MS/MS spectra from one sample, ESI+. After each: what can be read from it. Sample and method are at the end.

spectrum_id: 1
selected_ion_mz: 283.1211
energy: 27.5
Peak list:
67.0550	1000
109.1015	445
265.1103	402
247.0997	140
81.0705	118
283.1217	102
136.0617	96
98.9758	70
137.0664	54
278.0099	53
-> Losses from the precursor: H2O to 265.1103, 2 H2O to 247.0997. Small ions: 109.1015 C8H13+.

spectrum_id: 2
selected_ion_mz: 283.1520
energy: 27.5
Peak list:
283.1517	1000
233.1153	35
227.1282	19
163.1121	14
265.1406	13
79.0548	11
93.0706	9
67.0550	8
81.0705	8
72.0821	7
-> Losses from the precursor: H2O to 265.1406. Small ions: 81.0705 C6H9+, 79.0548 C6H7+.

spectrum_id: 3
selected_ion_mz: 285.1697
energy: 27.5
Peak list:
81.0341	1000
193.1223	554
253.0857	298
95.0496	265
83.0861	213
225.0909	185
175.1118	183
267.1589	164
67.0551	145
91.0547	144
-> Likely formula C15H24O5 ([M+H]+, ion C15H25O5+).
Possible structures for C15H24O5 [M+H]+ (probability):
- O=C(CCCCCCCc1ccco1)OCC(O)CO (in silico): 0.11
- CCC=CCC1C(=O)CCC1CC(=O)OCC(O)CO: 0.10
- other: 0.79

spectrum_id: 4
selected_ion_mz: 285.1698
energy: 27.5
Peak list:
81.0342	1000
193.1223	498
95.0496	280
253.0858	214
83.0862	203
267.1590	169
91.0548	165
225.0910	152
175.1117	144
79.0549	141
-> Likely formula C15H24O5 ([M+H]+, ion C15H25O5+).
Possible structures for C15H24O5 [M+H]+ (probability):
- O=C(CCCCCCCc1ccco1)OCC(O)CO (in silico): 0.11
- CCC=CCC1C(=O)CCC1CC(=O)OCC(O)CO: 0.10
- other: 0.79

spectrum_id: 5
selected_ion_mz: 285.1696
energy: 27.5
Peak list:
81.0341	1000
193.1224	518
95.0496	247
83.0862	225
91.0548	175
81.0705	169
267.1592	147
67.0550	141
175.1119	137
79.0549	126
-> Likely formula C15H24O5 ([M+H]+, ion C15H25O5+). Class: Fatty Acyls.
Possible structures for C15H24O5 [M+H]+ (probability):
- O=C(CCCCCCCc1ccco1)OCC(O)CO (in silico): 0.11
- CCC=CCC1C(=O)CCC1CC(=O)OCC(O)CO: 0.10
- other: 0.79

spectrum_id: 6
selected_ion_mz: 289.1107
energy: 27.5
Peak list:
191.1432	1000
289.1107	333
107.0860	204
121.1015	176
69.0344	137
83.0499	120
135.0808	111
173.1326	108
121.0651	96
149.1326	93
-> Ion formula probably C13H21O5S+.

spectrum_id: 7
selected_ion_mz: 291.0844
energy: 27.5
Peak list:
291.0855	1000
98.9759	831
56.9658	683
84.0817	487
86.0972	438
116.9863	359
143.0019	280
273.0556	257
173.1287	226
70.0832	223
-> Unassigned.

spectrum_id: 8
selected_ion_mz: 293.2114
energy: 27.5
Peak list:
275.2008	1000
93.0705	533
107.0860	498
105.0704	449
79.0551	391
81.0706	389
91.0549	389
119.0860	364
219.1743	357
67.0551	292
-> Likely formula C18H28O3 ([M+H]+, ion C18H29O3+).

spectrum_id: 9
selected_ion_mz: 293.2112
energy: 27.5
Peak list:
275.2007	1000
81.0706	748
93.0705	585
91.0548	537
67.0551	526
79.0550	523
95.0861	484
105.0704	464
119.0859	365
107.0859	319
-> Likely formula C18H28O3 ([M+H]+, ion C18H29O3+). Class: Fatty Acyls.

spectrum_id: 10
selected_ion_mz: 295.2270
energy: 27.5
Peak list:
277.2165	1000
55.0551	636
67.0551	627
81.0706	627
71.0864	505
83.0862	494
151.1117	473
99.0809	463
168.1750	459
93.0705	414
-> Losses from the precursor: H2O to 277.2165. Small ions: 151.1117 C10H15O+, 99.0809 C6H11O+.

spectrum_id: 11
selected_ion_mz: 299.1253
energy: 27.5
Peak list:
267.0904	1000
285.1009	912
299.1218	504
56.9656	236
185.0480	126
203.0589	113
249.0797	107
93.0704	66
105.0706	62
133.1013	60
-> Small ions: 133.1013 C10H13+, 93.0704 C7H9+.

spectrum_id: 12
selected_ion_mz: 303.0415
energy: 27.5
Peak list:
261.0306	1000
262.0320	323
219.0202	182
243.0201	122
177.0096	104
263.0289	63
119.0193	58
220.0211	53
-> Losses from the precursor: C2H2O to 261.0306, C2H4O2 to 243.0201.

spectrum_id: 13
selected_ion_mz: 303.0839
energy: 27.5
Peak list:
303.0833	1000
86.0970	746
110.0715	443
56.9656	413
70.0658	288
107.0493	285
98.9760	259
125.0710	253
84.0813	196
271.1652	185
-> Small ions: 125.0710 C6H9N2O+, 110.0715 C5H8N3+, 107.0493 C7H7O+, 86.0970 C5H12N+, 84.0813 C5H10N+.

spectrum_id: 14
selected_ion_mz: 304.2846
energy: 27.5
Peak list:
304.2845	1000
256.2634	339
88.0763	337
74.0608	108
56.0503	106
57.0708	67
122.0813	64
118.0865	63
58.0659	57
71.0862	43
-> [M+H]+ of C17H37NO3; a weak lead is N,N-bis(2-hydroxyethyl)tridecan-1-amine oxide, CCCCCCCCCCCCC[N+]([O-])(CCO)CCO or something close to it. Class: Organonitrogen compounds.
Possible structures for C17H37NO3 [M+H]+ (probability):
- N,N-bis(2-hydroxyethyl)tridecan-1-amine oxide, CCCCCCCCCCCCC[N+]([O-])(CCO)CCO: 0.55
- other: 0.45

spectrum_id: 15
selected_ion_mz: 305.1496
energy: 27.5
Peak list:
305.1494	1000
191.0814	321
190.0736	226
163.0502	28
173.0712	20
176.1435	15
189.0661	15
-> Tentative formulas, best first: C16H21N2O4+ (score 0.64, explains 79%). The first would be C16H20N2O4 as [M+H]+.

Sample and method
Study organism: Rostellularia procumbens
Instrument: Q Exactive
Title: Reference metabolome of Rostellularia procumbens, several tissues, redundant spectra removed
